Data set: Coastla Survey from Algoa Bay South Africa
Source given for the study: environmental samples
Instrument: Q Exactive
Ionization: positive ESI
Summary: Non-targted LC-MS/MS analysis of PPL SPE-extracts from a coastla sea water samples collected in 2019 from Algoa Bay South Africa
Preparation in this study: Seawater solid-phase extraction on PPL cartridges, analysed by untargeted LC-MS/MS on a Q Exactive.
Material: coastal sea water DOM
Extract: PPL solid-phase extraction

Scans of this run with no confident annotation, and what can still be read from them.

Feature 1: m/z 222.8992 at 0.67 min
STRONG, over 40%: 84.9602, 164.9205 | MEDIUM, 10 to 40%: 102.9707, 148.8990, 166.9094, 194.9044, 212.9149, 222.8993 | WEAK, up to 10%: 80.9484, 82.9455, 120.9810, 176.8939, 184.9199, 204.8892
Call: Likely inorganic or metal-containing ion.

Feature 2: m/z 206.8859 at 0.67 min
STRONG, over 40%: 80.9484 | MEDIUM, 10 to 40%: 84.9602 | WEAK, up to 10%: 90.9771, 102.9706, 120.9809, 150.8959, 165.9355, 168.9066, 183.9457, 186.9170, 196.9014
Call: Likely inorganic or metal-containing ion.

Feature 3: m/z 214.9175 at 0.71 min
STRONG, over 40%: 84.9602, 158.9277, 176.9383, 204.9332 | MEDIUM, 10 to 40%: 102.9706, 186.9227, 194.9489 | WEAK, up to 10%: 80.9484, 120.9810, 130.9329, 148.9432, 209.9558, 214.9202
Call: Likely inorganic or metal-containing ion.

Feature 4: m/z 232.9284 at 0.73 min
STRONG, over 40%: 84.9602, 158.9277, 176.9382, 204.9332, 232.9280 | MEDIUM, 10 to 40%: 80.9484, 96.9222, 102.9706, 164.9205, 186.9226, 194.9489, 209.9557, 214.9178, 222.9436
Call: Likely inorganic or metal-containing ion.

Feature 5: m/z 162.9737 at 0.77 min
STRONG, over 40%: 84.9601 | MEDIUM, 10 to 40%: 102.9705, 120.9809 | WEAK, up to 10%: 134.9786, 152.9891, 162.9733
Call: Likely inorganic or metal-containing ion.

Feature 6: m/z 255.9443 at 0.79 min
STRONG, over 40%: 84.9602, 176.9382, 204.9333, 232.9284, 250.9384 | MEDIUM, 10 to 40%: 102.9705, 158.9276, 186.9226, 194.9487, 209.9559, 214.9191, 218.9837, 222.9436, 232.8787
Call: Likely inorganic or metal-containing ion.

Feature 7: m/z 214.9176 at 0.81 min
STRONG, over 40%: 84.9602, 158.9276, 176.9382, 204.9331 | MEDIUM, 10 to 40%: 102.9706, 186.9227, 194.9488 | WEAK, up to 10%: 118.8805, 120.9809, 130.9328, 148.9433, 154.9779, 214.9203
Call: Likely inorganic or metal-containing ion.

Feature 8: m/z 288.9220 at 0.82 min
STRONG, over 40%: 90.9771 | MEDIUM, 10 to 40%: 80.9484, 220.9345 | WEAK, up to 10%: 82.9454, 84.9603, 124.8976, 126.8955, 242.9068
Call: Likely inorganic or metal-containing ion.

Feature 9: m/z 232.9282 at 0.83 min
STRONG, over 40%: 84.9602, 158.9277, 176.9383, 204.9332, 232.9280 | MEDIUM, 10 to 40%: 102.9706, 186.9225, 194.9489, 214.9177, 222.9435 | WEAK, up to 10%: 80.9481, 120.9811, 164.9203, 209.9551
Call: Likely inorganic or metal-containing ion.

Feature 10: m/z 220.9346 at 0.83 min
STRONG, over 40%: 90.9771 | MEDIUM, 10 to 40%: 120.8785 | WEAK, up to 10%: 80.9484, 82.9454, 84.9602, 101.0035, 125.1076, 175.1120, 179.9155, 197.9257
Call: Likely inorganic or metal-containing ion.

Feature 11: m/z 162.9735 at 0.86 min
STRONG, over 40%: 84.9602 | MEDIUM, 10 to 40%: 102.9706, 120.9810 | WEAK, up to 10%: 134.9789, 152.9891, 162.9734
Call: Likely inorganic or metal-containing ion.

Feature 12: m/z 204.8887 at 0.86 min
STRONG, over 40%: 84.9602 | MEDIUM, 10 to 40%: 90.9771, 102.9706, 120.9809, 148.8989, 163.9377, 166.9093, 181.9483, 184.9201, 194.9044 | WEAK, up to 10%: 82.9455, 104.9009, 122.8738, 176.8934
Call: Likely inorganic or metal-containing ion.

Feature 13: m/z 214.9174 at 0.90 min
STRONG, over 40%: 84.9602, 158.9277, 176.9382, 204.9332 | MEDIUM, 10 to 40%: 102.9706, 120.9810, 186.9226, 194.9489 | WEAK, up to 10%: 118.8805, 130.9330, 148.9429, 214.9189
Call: Likely inorganic or metal-containing ion.

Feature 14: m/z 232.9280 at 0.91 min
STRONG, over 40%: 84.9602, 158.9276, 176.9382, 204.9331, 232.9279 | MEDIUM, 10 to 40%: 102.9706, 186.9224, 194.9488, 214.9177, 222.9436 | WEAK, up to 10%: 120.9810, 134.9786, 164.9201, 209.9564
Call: Likely inorganic or metal-containing ion.

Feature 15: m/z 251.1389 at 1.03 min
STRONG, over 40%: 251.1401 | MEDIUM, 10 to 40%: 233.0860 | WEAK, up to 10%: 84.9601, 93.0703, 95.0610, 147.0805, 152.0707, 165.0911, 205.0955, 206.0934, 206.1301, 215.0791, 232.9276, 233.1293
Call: Tentative composition C13H19N2O3+.

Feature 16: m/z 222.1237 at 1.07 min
STRONG, over 40%: 222.1255 [C11H16N3O2+ (precursor)] | MEDIUM, 10 to 40%: 113.0713 [C5H9N2O+], 121.0762 [C7H9N2+], 136.0756 [C8H10NO+ (loss of C3H6N2O)], 177.1019 [C10H13N2O+ (loss of CH3NO)], 194.1291 [C10H16N3O+ (loss of CO)], 204.1177, 205.0971 [C11H13N2O2+ (loss of NH3)] | WEAK, up to 10%: 137.0710 [C7H9N2O+ (loss of C4H7NO)], 139.0863 [C7H11N2O+ (loss of C4H5NO)], 152.1180 [C8H14N3+ (loss of C3H2O2)], 163.0871 [C9H11N2O+ (loss of C2H5NO)], 176.1057, 204.1011
Call: Tentative composition C11H16N3O2+.

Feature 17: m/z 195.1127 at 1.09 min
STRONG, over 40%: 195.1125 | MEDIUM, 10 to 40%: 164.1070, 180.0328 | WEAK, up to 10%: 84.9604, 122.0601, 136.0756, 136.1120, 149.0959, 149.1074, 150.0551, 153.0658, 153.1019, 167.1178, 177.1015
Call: C10H15N2O2+; most likely C10H14N2O2 as [M+H]+. No structure assigned.

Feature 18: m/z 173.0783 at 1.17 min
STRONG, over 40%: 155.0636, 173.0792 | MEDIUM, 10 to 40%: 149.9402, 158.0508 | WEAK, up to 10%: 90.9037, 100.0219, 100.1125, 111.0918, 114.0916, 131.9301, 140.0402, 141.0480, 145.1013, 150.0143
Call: Tentative composition C6H14NaO4+. The call may need more than this one scan. Much of the strong signal is not assigned to this ion.

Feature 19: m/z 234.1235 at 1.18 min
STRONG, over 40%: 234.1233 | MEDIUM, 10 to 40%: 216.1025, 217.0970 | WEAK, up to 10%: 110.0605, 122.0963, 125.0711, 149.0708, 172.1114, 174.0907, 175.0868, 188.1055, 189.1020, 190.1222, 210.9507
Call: Precursor loses NH3 to 217.0970, CH3NO to 189.1020. Fragments with one fitting formula: 149.0708 C8H9N2O+, 125.0711 C6H9N2O+, 122.0963 C8H12N+, 110.0605 C6H8NO+.

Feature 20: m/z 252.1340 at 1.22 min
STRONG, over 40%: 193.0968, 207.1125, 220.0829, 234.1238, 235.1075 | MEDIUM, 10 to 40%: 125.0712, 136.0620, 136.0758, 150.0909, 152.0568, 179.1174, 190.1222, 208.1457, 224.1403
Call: Precursor loses NH3 to 235.1075, H2O to 234.1238, CO2 to 208.1457, CH3NO to 207.1125. Fragments with one fitting formula: 136.0758 C8H10NO+, 125.0712 C6H9N2O+. Possible markers: 136.0758 (tyrosine immonium).

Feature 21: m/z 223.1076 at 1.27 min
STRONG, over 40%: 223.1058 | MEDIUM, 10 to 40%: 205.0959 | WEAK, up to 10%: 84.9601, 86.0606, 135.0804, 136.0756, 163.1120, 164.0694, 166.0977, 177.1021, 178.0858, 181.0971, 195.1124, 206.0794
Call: Precursor loses CO to 195.1124, C2H2O to 181.0971, CH3NO to 178.0858, CH2O2 to 177.1021. Fragments with one fitting formula: 166.0977 C8H12N3O+, 136.0756 C8H10NO+, 135.0804 C9H11O+, 86.0606 C4H8NO+. Possible markers: 136.0756 (tyrosine immonium).

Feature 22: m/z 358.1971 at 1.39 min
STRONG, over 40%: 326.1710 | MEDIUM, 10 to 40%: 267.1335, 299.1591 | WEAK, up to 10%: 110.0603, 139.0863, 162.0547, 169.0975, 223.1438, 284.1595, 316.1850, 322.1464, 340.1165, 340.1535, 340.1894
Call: Precursor loses CH4O to 326.1710, C3H9NO2 to 267.1335. Fragments with one fitting formula: 169.0975 C8H13N2O2+.

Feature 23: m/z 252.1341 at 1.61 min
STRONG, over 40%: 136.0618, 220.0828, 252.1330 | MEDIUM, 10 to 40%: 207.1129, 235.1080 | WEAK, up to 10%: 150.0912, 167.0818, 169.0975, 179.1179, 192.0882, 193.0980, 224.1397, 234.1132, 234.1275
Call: Precursor loses NH3 to 235.1080, CH3NO to 207.1129. Fragments with one fitting formula: 169.0975 C8H13N2O2+, 167.0818 C8H11N2O2+.

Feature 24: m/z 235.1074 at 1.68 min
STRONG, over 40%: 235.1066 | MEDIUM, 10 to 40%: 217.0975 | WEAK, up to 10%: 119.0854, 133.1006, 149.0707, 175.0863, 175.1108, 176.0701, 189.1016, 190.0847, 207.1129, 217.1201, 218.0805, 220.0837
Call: Tentative formulas, best first: C12H15N2O3+, score 0.94. Top candidate: [M+H]+ of C12H14N2O3. Assuming C12H15N2O3+: main product ions: 217.0975 C12H13N2O2+, 207.1129 C11H15N2O2+, 189.1016 C11H13N2O+, 176.0701 C10H10NO2+, 175.0863 C10H11N2O+, 149.0707 C8H9N2O+, 133.1006 C10H13+, 119.0854 C9H11+. Precursor loses NH3 to 218.0805, H2O to 217.0975, CO to 207.1129, CH2O2 to 189.1016.

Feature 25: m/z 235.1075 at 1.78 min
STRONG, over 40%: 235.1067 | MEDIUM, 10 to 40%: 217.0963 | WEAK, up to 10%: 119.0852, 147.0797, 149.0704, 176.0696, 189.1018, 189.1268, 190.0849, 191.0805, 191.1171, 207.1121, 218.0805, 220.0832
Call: Tentative composition C12H15N2O3+. The call may need more than this one scan.

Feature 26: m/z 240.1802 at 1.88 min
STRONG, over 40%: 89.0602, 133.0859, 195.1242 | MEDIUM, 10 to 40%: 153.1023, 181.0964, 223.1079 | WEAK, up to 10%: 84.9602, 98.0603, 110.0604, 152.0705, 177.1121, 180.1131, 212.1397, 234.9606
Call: Ion formula C10H26NO5+; adduct and structure open. A better scan would help confirm this.

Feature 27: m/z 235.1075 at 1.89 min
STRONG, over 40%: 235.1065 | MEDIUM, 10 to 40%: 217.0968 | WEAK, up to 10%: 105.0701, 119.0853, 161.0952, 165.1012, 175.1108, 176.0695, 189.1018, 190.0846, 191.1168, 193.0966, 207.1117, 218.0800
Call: Tentative formulas, best first: C12H15N2O3+, score 0.79. Top candidate: [M+H]+ of C12H14N2O3. Assuming C12H15N2O3+: fragments: 217.0968 C12H13N2O2+, 193.0966 C10H13N2O2+, 189.1018 C11H13N2O+, 119.0853 C9H11+, 105.0701 C8H9+. Precursor loses H2O to 217.0968.

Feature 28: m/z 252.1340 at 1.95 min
STRONG, over 40%: 252.1332 [C12H18N3O3+ (precursor)] | MEDIUM, 10 to 40%: 136.0618, 169.0970 [C8H13N2O2+ (loss of C4H5NO)], 179.1178 [C10H15N2O+ (loss of C2H3NO2)], 207.1127 [C11H15N2O2+ (loss of CH3NO)], 224.1396 [C11H18N3O2+ (loss of CO)], 235.1077 [C12H15N2O3+ (loss of NH3)] | WEAK, up to 10%: 124.0759 [C7H10NO+], 164.1074 [C10H14NO+ (loss of C2H4N2O2)], 165.1024 [C9H13N2O+ (loss of C3H5NO2)], 193.0965 [C10H13N2O2+ (loss of C2H5NO)], 234.1133, 234.1267, 234.1499
Call: Tentative composition C12H18N3O3+. The call may need more than this one scan.

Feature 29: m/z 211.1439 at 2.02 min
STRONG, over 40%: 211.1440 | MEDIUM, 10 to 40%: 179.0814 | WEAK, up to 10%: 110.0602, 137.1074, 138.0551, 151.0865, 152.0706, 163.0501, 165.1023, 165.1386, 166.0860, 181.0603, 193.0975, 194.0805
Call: Tentative composition C11H19N2O2+.
